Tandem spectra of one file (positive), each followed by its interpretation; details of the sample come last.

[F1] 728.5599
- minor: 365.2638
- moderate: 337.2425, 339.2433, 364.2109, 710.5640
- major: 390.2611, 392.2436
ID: Best ion formula, uncertain: C41H79NO7P+. This scan alone may not settle the call. Elutes at 22.4 min.

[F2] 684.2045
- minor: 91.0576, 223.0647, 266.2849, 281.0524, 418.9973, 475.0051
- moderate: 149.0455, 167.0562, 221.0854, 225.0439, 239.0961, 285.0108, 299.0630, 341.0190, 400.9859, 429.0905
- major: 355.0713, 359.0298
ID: Reads as siloxane background ion. Confidence 0.95. Elutes at 22.3 min.

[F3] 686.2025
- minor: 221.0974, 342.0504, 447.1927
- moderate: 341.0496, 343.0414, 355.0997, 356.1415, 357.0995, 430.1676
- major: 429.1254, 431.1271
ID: Reads as siloxane background ion. This scan alone may not settle the call. Confidence 0.93. Elutes at 22.0 min.

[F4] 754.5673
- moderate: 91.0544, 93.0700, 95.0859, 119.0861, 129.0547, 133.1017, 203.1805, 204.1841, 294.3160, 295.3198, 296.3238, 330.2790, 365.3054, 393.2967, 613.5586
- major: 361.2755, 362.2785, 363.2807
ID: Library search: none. No formula scored well. Small ions: 133.1017 C10H13+, 129.0547 C6H9O3+, 119.0861 C9H11+, 95.0859 C7H11+, 93.0700 C7H9+, 91.0544 C7H7+. Possible markers: 91.0544 (benzyl or tropylium). Elutes at 22.4 min.

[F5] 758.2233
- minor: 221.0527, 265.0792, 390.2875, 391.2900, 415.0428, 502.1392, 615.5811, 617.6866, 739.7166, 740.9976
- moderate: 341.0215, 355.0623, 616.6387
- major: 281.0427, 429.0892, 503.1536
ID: Reads as siloxane background ion. This scan alone may not settle the call. Confidence 0.93. Elutes at 23.3 min.

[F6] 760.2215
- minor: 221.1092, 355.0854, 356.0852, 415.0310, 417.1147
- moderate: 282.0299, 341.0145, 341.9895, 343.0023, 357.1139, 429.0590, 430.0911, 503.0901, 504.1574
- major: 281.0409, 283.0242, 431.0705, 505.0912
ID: Reads as siloxane background ion. This scan alone may not settle the call. Confidence 0.93. Elutes at 23.0 min.

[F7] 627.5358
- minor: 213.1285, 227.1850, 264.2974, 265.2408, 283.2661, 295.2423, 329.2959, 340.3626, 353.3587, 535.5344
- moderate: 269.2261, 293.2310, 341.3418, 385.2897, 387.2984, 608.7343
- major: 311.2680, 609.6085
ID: Best ion formula, uncertain: C41H71O4+. Some main peaks are unassigned, so the spectrum may be mixed. Elutes at 23.2 min.

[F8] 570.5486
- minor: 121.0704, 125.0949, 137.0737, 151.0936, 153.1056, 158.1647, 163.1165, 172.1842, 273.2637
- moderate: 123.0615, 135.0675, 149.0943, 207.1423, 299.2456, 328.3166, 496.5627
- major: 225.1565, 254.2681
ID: Best ion formula, uncertain: C35H72NO4+. This scan alone may not settle the call. Some main peaks are unassigned, so the spectrum may be mixed. Elutes at 22.9 min.

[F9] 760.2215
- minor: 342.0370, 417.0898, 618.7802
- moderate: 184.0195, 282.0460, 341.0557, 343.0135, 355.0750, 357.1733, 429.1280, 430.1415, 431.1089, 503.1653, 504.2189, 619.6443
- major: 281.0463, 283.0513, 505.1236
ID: Reads as siloxane background ion. This scan alone may not settle the call. Confidence 0.93. Elutes at 23.3 min.

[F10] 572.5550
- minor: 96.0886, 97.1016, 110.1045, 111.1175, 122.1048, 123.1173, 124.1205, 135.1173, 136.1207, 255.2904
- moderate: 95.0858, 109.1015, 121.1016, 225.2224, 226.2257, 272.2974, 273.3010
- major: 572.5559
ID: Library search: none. No formula scored well. Small ions: 135.1173 C10H15+, 123.1173 C9H15+, 121.1016 C9H13+, 111.1175 C8H15+, 109.1015 C8H13+, 97.1016 C7H13+, 95.0858 C7H11+. Elutes at 23.0 min.

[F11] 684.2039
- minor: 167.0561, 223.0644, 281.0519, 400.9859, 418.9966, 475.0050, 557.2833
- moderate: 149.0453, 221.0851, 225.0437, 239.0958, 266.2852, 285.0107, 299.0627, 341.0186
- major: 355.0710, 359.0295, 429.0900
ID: Reads as siloxane background ion. Confidence 0.95. Elutes at 22.1 min.

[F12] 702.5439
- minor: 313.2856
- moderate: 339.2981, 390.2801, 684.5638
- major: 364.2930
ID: Best ion formula, uncertain: C39H77NO7P+. This scan alone may not settle the call. Some main peaks are unassigned, so the spectrum may be mixed. Elutes at 22.1 min.

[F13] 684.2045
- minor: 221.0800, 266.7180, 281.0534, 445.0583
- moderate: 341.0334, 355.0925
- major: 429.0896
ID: Reads as siloxane background ion. This scan alone may not settle the call. Confidence 0.93. Elutes at 22.3 min.

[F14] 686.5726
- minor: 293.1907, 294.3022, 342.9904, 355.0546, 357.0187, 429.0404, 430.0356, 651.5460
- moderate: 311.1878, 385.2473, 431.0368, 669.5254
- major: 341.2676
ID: Ion formula C43H76NO5+; adduct and structure open. This scan alone may not settle the call. Elutes at 23.3 min.

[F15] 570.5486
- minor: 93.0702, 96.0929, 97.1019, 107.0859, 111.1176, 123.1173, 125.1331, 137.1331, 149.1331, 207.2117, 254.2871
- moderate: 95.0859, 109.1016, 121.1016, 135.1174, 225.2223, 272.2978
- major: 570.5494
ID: Best ion formula, uncertain: C35H72NO4+. This scan alone may not settle the call. Confidence 0.62. Elutes at 22.9 min.
Annotated peaks: m/z 93.0702 C7H9+; m/z 95.0859 C7H11+; m/z 97.1019 C7H13+; m/z 107.0859 C8H11+; m/z 109.1016 C8H13+; m/z 111.1176 C8H15+; m/z 121.1016 C9H13+; m/z 123.1173 C9H15+; m/z 125.1331 C9H17+; m/z 135.1174 C10H15+; m/z 137.1331 C10H17+; m/z 149.1331 C11H17+; m/z 207.2117 C15H27+; m/z 225.2223 C15H29O+; m/z 570.5494 C35H72NO4+ (precursor)

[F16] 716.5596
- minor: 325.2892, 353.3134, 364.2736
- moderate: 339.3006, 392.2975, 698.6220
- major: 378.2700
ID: Best ion formula, uncertain: C40H79NO7P+. Likely class: Glycerophospholipids. Confidence 0.82. Elutes at 22.8 min.
Annotated peaks: m/z 325.2892 C24H37+

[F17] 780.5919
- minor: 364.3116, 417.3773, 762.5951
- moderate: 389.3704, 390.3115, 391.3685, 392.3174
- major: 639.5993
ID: Best ion formula, uncertain: C45H83NO7P+. Confidence 0.66. Elutes at 22.9 min.
Annotated peaks: m/z 392.3174 C24H42NO3+

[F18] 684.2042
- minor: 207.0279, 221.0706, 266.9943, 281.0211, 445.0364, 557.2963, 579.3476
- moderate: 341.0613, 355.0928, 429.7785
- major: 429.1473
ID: Reads as siloxane background ion. This scan alone may not settle the call. Confidence 0.93. Elutes at 22.0 min.

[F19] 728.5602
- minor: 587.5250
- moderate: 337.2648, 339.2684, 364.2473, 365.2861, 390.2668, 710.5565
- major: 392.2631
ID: Best ion formula, uncertain: C41H79NO7P+. This scan alone may not settle the call. Elutes at 22.6 min.

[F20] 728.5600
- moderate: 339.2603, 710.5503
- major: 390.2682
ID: Best ion formula, uncertain: C41H79NO7P+. Likely class: Glycerophospholipids. Confidence 0.84. Elutes at 22.2 min.
Annotated peaks: m/z 710.5503 C41H77NO6P+

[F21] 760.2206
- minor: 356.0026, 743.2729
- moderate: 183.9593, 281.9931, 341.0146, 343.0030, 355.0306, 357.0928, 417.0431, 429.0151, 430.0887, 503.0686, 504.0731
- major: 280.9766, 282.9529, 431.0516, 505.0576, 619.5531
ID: Reads as siloxane background ion. This scan alone may not settle the call. Confidence 0.93. Elutes at 23.1 min.

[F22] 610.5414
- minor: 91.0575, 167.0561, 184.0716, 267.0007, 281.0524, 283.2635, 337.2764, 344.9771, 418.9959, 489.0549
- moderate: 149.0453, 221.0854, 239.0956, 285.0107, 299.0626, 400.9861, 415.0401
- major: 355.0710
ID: Reads as siloxane background ion. Confidence 0.95. Elutes at 22.7 min.

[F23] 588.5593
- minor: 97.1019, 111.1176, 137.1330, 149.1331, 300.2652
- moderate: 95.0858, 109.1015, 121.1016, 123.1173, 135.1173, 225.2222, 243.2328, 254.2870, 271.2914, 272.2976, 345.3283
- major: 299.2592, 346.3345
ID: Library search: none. No formula scored well. Small ions: 149.1331 C11H17+, 137.1330 C10H17+, 135.1173 C10H15+, 123.1173 C9H15+, 121.1016 C9H13+, 111.1176 C8H15+, 109.1015 C8H13+, 97.1019 C7H13+, 95.0858 C7H11+. Elutes at 23.0 min.

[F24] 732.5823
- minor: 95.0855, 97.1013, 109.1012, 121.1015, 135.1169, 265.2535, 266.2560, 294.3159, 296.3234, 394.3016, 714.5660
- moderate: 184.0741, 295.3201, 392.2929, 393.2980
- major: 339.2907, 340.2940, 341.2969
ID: Best ion formula, uncertain: C41H81NO7P+. What was isolated is the M+2 isotope of that ion. Confidence 0.76. Elutes at 23.3 min.

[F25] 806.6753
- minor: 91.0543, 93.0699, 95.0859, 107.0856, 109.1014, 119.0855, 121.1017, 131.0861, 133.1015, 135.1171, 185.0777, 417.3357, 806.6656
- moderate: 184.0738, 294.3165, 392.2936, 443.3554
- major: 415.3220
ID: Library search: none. No formula scored well. Small ions: 135.1171 C10H15+, 133.1015 C10H13+, 131.0861 C10H11+, 121.1017 C9H13+, 119.0855 C9H11+, 109.1014 C8H13+, 107.0856 C8H11+, 95.0859 C7H11+, 93.0699 C7H9+, 91.0543 C7H7+. Elutes at 23.1 min.

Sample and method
Organism or sample type: Homo sapiens
Instrument: LTQ Orbitrap Velos
Preparation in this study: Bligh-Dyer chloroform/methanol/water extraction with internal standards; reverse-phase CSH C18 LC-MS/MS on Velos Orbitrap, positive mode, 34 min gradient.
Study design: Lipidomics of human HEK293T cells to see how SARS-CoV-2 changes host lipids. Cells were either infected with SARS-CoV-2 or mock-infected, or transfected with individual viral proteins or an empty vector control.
This injection: strain: HEK293T-ACE2; material: cells; treatment: SARS-CoV-2 infection (USA-WA1/2020)
Title: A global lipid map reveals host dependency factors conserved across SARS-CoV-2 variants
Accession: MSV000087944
